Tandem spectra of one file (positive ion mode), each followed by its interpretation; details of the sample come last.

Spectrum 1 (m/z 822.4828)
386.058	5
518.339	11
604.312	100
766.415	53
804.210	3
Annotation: Tentative composition C48H69KN3O6+. This ion alone may not settle the call. Eluted at 852 s.

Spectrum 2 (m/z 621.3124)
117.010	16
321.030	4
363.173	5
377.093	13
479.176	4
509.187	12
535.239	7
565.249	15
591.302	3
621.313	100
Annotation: Likely formula C33H50O7P2 ([M+H]+, ion C33H51O7P2+). A better scan would help confirm this. Estimated probability 0.88. Eluted at 770 s.
Candidates for C33H50O7P2 [M+H]+, with the chance of each: 29% CC(C)(C)c1ccc(OP2OCC3(CO2)COP(=O)(Oc2ccc(C(C)(C)C)cc2C(C)(C)C)OC3)c(C(C)(C)C)c1; 3% CC(C)(C)c1ccc(OP2(=O)OCC3(CO2)COP(=O)(c2ccc(C(C)(C)C)cc2C(C)(C)C)OC3)c(C(C)(C)C)c1 (in silico); 68% none of these
Fragment ions: 621.313: C33H51O7P2+ (precursor); 591.302: C32H49O6P2+; 565.249: C29H43O7P2+; 535.239: C28H41O6P2+; 509.187: C25H35O7P2+; 479.176: C24H33O6P2+; 377.093: C15H23O7P2+; 363.173: C20H28O4P+; 321.030: C11H15O7P2+

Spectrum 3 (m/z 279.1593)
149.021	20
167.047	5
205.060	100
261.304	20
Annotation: The ion is C16H23O4+. A better scan would help confirm this. Some main peaks are unassigned, so the spectrum may be mixed. Eluted at 827 s.

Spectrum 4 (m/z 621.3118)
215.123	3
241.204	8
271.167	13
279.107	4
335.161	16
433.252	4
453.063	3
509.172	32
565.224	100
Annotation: The ion is C33H51O7P2+. A better scan would help confirm this. Some main peaks are unassigned, so the spectrum may be mixed. Eluted at 728 s.

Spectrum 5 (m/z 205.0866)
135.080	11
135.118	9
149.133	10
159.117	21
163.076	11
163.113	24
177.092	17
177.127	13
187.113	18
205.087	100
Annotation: Tentative composition C12H13O3+. A better scan would help confirm this. Eluted at 774 s.

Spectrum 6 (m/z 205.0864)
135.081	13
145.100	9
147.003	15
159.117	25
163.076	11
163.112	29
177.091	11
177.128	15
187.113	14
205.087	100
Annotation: Tentative composition C12H13O3+. A better scan would help confirm this. Eluted at 889 s.

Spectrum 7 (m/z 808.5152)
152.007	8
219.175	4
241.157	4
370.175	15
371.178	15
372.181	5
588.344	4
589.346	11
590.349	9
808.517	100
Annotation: Tentative composition C48H69N3NaO6+. The selected precursor is its M+2 isotope peak. Estimated probability 0.63. Eluted at 855 s.

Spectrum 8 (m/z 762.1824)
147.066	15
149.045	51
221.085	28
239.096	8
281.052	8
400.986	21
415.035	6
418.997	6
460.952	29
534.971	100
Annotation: By mass alone: 149.045 C5H9O5+, 147.066 C6H11O4+. Eluted at 812 s.

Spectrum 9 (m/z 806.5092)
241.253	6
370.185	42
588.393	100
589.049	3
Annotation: Likely formula C48H69N3O6 ([M+Na]+, ion C48H69N3NaO6+). Likely class: Benzene and substituted derivatives. A better scan would help confirm this. Estimated probability 0.75. Eluted at 849 s.
Candidates for C48H69N3O6 [M+Na]+, with the chance of each: 30% Irganox 3114, CC(C)(C)c1cc(Cn2c(=O)n(Cc3cc(C(C)(C)C)c(O)c(C(C)(C)C)c3)c(=O)n(Cc3cc(C(C)(C)C)c(O)c(C(C)(C)C)c3)c2=O)cc(C(C)(C)C)c1O; 70% none of these
Fragment ions: 588.393: C38H51N3NaO+; 241.253: C16H33O+

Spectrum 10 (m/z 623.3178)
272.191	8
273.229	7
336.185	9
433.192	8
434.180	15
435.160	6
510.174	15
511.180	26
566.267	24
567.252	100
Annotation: Tentative composition C33H51O7P2+. The selected precursor is its M+2 isotope peak. Eluted at 724 s.

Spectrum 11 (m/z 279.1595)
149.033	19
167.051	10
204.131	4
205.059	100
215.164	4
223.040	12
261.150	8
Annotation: The ion is C16H23O4+. A better scan would help confirm this. Some main peaks are unassigned, so the spectrum may be mixed. Eluted at 724 s.

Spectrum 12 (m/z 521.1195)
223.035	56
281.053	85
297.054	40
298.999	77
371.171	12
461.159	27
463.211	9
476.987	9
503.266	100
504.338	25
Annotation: Reads as siloxane background ion. A better scan would help confirm this. Estimated probability 0.93. Eluted at 738 s.

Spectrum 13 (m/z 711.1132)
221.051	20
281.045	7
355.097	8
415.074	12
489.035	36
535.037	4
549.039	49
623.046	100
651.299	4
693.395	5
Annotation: Reads as siloxane background ion. A better scan would help confirm this. Estimated probability 0.93. Eluted at 816 s.

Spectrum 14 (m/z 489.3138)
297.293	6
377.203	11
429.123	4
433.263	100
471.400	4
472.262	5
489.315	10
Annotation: The ion is C29H46O4P+. A better scan would help confirm this. Eluted at 763 s.

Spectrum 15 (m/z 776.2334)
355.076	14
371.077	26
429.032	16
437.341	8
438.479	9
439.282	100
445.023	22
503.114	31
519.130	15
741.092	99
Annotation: Reads as siloxane background ion. A better scan would help confirm this. Estimated probability 0.93. Eluted at 824 s.

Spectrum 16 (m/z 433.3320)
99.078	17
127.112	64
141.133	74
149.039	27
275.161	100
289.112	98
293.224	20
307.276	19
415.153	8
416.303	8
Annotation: Tentative composition C27H45O4+. A better scan would help confirm this. Some main peaks are unassigned, so the spectrum may be mixed. Eluted at 888 s.

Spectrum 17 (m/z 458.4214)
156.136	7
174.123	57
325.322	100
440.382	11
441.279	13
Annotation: The ion is C27H56NO4+. A better scan would help confirm this. Eluted at 875 s.

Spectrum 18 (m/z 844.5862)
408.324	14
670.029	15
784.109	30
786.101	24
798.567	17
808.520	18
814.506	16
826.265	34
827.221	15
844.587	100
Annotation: Tentative composition C49H83NO8P+. Some main peaks are unassigned, so the spectrum may be mixed. Eluted at 860 s.

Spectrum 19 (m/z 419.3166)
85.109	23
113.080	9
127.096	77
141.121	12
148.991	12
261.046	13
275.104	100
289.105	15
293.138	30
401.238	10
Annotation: The ion is C26H43O4+. A better scan would help confirm this. Some main peaks are unassigned, so the spectrum may be mixed. Eluted at 805 s.

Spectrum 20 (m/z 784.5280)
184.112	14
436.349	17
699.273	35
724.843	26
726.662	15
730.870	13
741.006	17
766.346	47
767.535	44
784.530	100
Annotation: Tentative composition C48H70N3O6+. This ion alone may not settle the call. Some main peaks are unassigned, so the spectrum may be mixed. Eluted at 865 s.

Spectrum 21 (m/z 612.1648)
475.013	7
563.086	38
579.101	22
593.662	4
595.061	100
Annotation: Reads as siloxane background ion. A better scan would help confirm this. Estimated probability 0.93. Eluted at 846 s.

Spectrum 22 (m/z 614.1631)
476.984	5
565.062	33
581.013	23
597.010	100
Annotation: Reads as siloxane background ion. A better scan would help confirm this. Estimated probability 0.93. Eluted at 838 s.

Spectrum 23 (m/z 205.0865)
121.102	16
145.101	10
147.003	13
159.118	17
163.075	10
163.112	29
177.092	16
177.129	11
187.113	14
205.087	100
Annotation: Tentative composition C12H13O3+. A better scan would help confirm this. Eluted at 739 s.

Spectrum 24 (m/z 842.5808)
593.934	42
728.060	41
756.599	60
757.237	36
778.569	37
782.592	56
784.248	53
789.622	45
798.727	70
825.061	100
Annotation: Tentative composition C50H76N5O6+. This ion alone may not settle the call. Eluted at 848 s.

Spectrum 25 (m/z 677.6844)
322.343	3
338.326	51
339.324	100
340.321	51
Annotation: Tentative composition C44H87N2O2+. The selected precursor is its M+2 isotope peak. Eluted at 824 s.

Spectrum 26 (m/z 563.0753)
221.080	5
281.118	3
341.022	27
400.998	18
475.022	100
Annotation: Reads as siloxane background ion. A better scan would help confirm this. Estimated probability 0.93. Eluted at 840 s.

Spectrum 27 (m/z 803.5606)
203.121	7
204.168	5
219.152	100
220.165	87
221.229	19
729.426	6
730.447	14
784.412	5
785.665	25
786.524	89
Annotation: Tentative composition C48H73N4O6+. The selected precursor is its M+2 isotope peak. Eluted at 850 s.

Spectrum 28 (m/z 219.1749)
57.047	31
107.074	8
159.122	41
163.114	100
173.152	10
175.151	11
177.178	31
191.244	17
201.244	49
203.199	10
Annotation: The ion is C15H23O+. A better scan would help confirm this. Eluted at 747 s.

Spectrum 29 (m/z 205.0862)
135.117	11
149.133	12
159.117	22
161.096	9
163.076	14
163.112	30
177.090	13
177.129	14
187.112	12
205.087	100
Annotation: The ion is C12H13O3+. A better scan would help confirm this. Eluted at 810 s.

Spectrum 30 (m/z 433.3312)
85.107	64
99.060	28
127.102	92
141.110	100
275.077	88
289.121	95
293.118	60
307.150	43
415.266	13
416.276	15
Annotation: Tentative composition C27H45O4+. A better scan would help confirm this. Some main peaks are unassigned, so the spectrum may be mixed. Eluted at 836 s.

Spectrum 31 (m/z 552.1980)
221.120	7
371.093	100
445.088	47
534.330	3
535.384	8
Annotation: Reads as siloxane background ion. A better scan would help confirm this. Estimated probability 0.93. Eluted at 841 s.

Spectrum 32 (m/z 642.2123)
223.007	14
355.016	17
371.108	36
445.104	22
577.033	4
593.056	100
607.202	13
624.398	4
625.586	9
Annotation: Reads as siloxane background ion. A better scan would help confirm this. Estimated probability 0.93. Eluted at 780 s.

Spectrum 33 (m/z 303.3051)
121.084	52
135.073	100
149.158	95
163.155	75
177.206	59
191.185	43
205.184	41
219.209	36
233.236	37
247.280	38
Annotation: The ion is C22H39+. A better scan would help confirm this. Some main peaks are unassigned, so the spectrum may be mixed. Eluted at 823 s.

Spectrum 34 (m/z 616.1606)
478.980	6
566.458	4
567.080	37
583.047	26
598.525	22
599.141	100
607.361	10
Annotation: Reads as siloxane background ion. A better scan would help confirm this. Estimated probability 0.93. Eluted at 845 s.

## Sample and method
MS platform: LTQ Velos ETD
Preparation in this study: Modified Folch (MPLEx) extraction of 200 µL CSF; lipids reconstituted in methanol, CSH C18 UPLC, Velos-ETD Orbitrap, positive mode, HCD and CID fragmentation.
Method: lipidomics LC-MS/MS positive mode
Run type: pooled QC
Title: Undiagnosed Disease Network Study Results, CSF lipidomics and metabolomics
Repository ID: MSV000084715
